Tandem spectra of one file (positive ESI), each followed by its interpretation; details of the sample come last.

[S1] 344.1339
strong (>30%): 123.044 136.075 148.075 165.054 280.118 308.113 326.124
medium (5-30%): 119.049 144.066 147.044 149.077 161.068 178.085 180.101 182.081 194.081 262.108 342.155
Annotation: [M+H]+ of C15H21NO8; probably N-Fructosyl tyrosine, O=C(O)C(Cc1ccc(O)cc1)NCC1(O)OC(CO)C(O)C1O or a near isomer. Class: Carboxylic acids and derivatives. (p = 0.80). Eluted at 0.4 min.
Peak assignments: 119.049: C8H7O+; 123.044: C7H7O2+; 136.075: C8H10NO+; 144.066: C6H10NO3+; 147.044: C9H7O2+; 148.075: C9H10NO+; 165.054: C9H9O3+; 178.085: C10H12NO2+; 180.101: C10H14NO2+; 182.081: C9H12NO3+; 194.081: C10H12NO3+; 262.108: C14H16NO4+ (CH6O4 lost); 280.118: C14H18NO5+ (CH2O2 + H2O lost); 308.113: C15H18NO6+ (2 H2O lost); 326.124: C15H20NO7+ (H2O lost)
Structure candidates for C15H21NO8 [M+H]+, most likely first: N-(1-deoxy-fructopyranos-1-yl)-tyrosine betaine, O=C(O)C(Cc1ccc(O)cc1)NCC1(O)OCC(O)C(O)C1O (16%); N-Fructosyl tyrosine, O=C(O)C(Cc1ccc(O)cc1)NCC1(O)OC(CO)C(O)C1O (16%); O=C(O)C(Cc1ccc(O)cc1)NCC(=O)C(O)C(O)C(O)CO (4%); not listed (64%)

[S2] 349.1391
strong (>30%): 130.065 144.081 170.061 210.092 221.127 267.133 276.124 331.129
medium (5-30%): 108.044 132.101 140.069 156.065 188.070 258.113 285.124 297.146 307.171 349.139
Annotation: Ion C17H21N2O6+, likely [M+H]+ of C17H20N2O6; structure open. This scan alone may not settle the call. (p = 0.89). Eluted at 0.7 min.
Peak assignments: 108.044: C6H6NO+; 130.065: C9H8N+; 132.101: C6H14NO2+; 140.069: C7H10NO2+; 144.081: C10H10N+; 156.065: C7H10NO3+; 170.061: C11H8NO+; 188.070: C11H10NO2+; 210.092: C14H12NO+; 221.127: C12H17N2O2+; 258.113: C15H16NO3+ (C2H5NO3 lost); 267.133: C13H19N2O4+ (C4H2O2 lost); 276.124: C15H18NO4+ (C2H3NO2 lost); 285.124: C16H17N2O3+ (CH2O2 + H2O lost); 331.129: C17H19N2O5+ (H2O lost); 349.139: C17H21N2O6+ precursor

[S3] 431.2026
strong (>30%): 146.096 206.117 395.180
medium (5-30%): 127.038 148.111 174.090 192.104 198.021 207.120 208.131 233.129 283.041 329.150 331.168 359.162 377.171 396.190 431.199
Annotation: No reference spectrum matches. No formula scored well. Losses from the precursor: 2 H2O to 395.180, 3 H2O to 377.171. Fragments with one fitting formula: 148.111 C10H14N+, 146.096 C10H12N+. Eluted at 0.7 min.

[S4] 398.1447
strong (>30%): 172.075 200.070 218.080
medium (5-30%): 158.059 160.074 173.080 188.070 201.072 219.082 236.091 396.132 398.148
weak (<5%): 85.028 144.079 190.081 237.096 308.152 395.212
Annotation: Ion C18H24NO9+, likely [M+H]+ of C18H23NO9; structure open. (p = 0.77). Eluted at 0.6 min.
Peak assignments: 85.028: C4H5O2+; 144.079: C10H10N+; 158.059: C10H8NO+; 160.074: C10H10NO+; 172.075: C11H10NO+; 188.070: C11H10NO2+; 200.070: C12H10NO2+; 218.080: C12H12NO3+; 236.091: C12H14NO4+

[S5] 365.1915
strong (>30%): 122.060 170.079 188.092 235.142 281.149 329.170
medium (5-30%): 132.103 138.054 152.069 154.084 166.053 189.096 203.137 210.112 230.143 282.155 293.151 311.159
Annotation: Ion C15H29N2O8+, likely [M+H]+ of C15H28N2O8; structure open. Class: Carboxylic acids and derivatives. (p = 0.89). Eluted at 0.7 min.
Peak assignments: 122.060: C7H8NO+; 132.103: C6H14NO2+; 138.054: C7H8NO2+; 152.069: C8H10NO2+; 154.084: C8H12NO2+; 170.079: C8H12NO3+; 188.092: C8H14NO4+; 203.137: C9H19N2O3+; 235.142: C13H19N2O2+; 281.149: C14H21N2O4+ (CH8O4 lost); 293.151: C15H21N2O4+ (H8O4 lost); 311.159: C15H23N2O5+ (3 H2O lost); 329.170: C15H25N2O6+ (2 H2O lost)
Structure candidates for C15H28N2O8 [M+H]+, most likely first: CC(C)CC(NC(=O)C(C)NCC(=O)C(O)C(O)C(O)CO)C(=O)O (in silico) (8%); CC(C)CC(NC(=O)C(C)NC(C=O)C(O)C(O)C(O)CO)C(=O)O (in silico) (4%); not listed (88%)

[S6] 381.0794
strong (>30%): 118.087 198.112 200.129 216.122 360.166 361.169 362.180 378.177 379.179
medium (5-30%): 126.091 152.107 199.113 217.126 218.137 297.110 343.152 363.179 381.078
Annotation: Tentative composition C15H18NaO10+. This scan alone may not settle the call. Some main peaks are unassigned, so the spectrum may be mixed. Eluted at 0.3 min.

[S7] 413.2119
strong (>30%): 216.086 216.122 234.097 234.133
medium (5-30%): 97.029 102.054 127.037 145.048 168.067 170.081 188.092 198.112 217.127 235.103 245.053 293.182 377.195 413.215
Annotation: Ion C16H33N2O10+, likely [M+H]+ of C16H32N2O10; structure open. This scan alone may not settle the call. (p = 0.89). Eluted at 0.2 min.
Peak assignments: 97.029: C5H5O2+; 102.054: C4H8NO2+; 127.037: C6H7O3+; 145.048: C6H9O4+; 170.081: C8H12NO3+; 188.092: C8H14NO4+; 198.112: C10H16NO3+; 216.086: C9H14NO5+; 216.122: C10H18NO4+; 234.097: C9H16NO6+; 234.133: C10H20NO5+; 413.215: C16H33N2O10+ precursor

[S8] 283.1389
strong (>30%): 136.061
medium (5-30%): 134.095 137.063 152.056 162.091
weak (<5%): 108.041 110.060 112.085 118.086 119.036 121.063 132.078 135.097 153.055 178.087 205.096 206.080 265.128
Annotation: Ion C12H19N4O4+, likely [M+H]+ of C12H18N4O4; structure open. This scan alone may not settle the call. (p = 0.85). Eluted at 0.5 min.
Peak assignments: 121.063: C8H9O+; 134.095: C9H12N+; 136.061: C4H10NO4+; 162.091: C10H12NO+

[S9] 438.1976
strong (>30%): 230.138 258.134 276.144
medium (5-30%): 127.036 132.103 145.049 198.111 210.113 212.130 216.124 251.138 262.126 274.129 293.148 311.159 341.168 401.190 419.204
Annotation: Tentative composition C18H32NO11+. (p = 0.73). Eluted at 0.4 min.
Peak assignments: 132.103: C6H14NO2+; 145.049: C6H9O4+; 198.111: C10H16NO3+; 210.113: C11H16NO3+; 216.124: C10H18NO4+; 230.138: C11H20NO4+; 258.134: C12H20NO5+; 262.126: C11H20NO6+; 274.129: C12H20NO6+; 276.144: C12H22NO6+

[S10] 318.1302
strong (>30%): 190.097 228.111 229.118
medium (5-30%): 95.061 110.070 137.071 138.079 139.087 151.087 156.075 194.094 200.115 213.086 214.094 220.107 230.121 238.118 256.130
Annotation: Ion C12H20N3O7+, likely [M+H]+ of C12H19N3O7; structure open. Class: Carboxylic acids and derivatives. (p = 0.71). Eluted at 0.2 min.
Peak assignments: 95.061: C5H7N2+; 110.070: C5H8N3+; 137.071: C7H9N2O+; 139.087: C7H11N2O+; 151.087: C8H11N2O+; 156.075: C6H10N3O2+; 190.097: C10H12N3O+; 213.086: C9H13N2O4+; 220.107: C11H14N3O2+ (CH6O5 lost); 229.118: C10H17N2O4+ (C2H3NO3 lost); 238.118: C11H16N3O3+ (CH4O4 lost); 256.130: C11H18N3O4+ (CH2O3 lost)
Structure candidates for C12H19N3O7 [M+H]+, most likely first: N-(1-Deoxy-1-fructosyl)histidine, O=C(O)C(Cc1c[nH]cn1)NCC1(O)OC(CO)C(O)C1O (18%); <small>D</small>-Fructose-<small>L</small>-histidine, O=C(O)C(Cc1cnc[nH]1)NCC(=O)C(O)C(O)C(O)CO (6%); O=C(O)C(Cc1cnc[nH]1)NCC1(O)OCC(O)C(O)C1O (3%); not listed (73%)

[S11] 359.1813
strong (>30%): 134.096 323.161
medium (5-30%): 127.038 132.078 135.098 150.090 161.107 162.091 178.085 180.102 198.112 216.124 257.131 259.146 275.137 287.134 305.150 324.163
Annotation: Ion C16H27N2O7+, likely [M+H]+ of C16H26N2O7; structure open. (p = 0.82). Eluted at 0.6 min.
Peak assignments: 127.038: C6H7O3+; 134.096: C9H12N+; 150.090: C9H12NO+; 161.107: C10H13N2+; 162.091: C10H12NO+; 178.085: C10H12NO2+; 180.102: C10H14NO2+; 198.112: C10H16NO3+; 216.124: C10H18NO4+; 275.137: C15H19N2O3+ (CH8O4 lost); 305.150: C16H21N2O4+ (3 H2O lost); 323.161: C16H23N2O5+ (2 H2O lost)
Structure candidates for C16H26N2O7 [M+H]+, most likely first: O=Cc1ccc(CO)n1CCCCNCC(=O)C(O)C(O)C(O)CO (in silico) (15%); not listed (85%)

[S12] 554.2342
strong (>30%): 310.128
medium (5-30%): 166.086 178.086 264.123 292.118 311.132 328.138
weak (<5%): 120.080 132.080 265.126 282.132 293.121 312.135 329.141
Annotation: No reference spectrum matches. Formula candidates: C23H41NO12P+ (100% of fragment height). Eluted at 0.6 min.

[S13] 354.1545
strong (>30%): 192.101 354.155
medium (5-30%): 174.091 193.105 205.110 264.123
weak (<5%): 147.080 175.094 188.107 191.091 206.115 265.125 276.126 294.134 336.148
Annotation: Ion C17H24NO7+, likely [M+H]+ of C17H23NO7; structure open. (p = 0.72). Eluted at 0.6 min.
Peak assignments: 147.080: C10H11O+; 174.091: C11H12NO+; 192.101: C11H14NO2+; 264.123: C14H18NO4+ (C3H6O3 lost); 294.134: C15H20NO5+ (C2H4O2 lost); 354.155: C17H24NO7+ precursor

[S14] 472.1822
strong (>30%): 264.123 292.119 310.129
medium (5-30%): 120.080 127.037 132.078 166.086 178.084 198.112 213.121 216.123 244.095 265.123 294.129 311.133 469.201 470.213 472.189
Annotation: Tentative composition C21H30NO11+. This scan alone may not settle the call. (p = 0.78). Eluted at 0.6 min.
Peak assignments: 120.080: C8H10N+; 166.086: C9H12NO2+; 198.112: C10H16NO3+; 216.123: C10H18NO4+; 244.095: C14H14NO3+; 264.123: C14H18NO4+; 265.123: C18H17O2+; 292.119: C15H18NO5+; 310.129: C15H20NO6+
Structure candidates, most likely first: O=C(O)C(Cc1ccccc1)NCC1(O)OCC(O)C(OC2OC(CO)C(O)C(O)C2O)C1O as [M+H-H2O]+ (19%); O=C(O)C(Cc1ccccc1)NCC12OCC3OC(CO)(OCC(O1)C(O)C2O)C(O)C3O as [M+H]+ (in silico) (3%); not listed (78%)

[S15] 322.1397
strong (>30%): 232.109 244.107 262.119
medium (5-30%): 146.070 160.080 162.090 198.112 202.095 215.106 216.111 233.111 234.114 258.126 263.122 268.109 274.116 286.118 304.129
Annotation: Ion C15H20N3O5+, likely [M+H]+ of C15H19N3O5; structure open. (p = 0.95). Eluted at 0.7 min.
Peak assignments: 146.070: C8H8N3+; 162.090: C10H12NO+; 198.112: C10H16NO3+; 202.095: C11H12N3O+; 215.106: C14H15O2+; 216.111: C12H14N3O+; 244.107: C13H14N3O2+ (C2H6O3 lost); 268.109: C15H14N3O2+ (3 H2O lost); 274.116: C14H16N3O3+ (CH4O2 lost); 286.118: C15H16N3O3+ (2 H2O lost); 304.129: C15H18N3O4+ (H2O lost)

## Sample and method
Source given for the study: food metagenome
Mass spectrometer: maXis
Extract: ethanol-water (19:1)
Food category: food_source_plant
Method: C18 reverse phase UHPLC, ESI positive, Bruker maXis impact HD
Material: Grain_mixture_only_brewing
Setting: solid material, frozen
Data set: GFOP - Food - Beverage - Data set 1
Tags: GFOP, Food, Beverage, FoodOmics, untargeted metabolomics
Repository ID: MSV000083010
